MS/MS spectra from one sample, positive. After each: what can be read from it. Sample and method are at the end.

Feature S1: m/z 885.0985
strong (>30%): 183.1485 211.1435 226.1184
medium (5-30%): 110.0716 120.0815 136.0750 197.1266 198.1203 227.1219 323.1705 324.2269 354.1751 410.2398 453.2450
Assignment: Low-mass fragments fit 120.0815 C8H10N+. Commonly read as 120.0815 (phenylalanine immonium), though other structures fit. Retention 5.0 min.

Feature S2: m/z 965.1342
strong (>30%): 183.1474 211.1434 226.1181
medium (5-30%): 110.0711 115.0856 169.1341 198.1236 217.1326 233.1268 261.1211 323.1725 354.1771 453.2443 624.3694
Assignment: Low-mass fragments fit 169.1341 C9H17N2O+, 110.0711 C5H8N3+. Commonly read as 110.0711 (histidine immonium), though other structures fit. Retention 5.1 min.

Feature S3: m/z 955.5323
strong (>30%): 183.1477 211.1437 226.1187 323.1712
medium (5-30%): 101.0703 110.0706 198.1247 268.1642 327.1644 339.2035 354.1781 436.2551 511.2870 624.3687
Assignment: Low-mass fragments fit 110.0706 C5H8N3+, 101.0703 C4H9N2O+. Commonly read as 110.0706 (histidine immonium), though other structures fit. Retention 5.1 min.

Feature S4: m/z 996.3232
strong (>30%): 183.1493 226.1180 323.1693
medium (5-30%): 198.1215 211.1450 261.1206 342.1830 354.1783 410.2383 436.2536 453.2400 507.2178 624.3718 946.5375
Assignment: No annotation. Retention 5.3 min.

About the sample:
Sample origin: Homo sapiens
Instrument: maXis
Sample metadata: extract: methanol-water (4:1); method: positive ESI, C18 RP-UPLC, maXis Impact, 10 uL injection; material: breast milk; clinical group: healthy
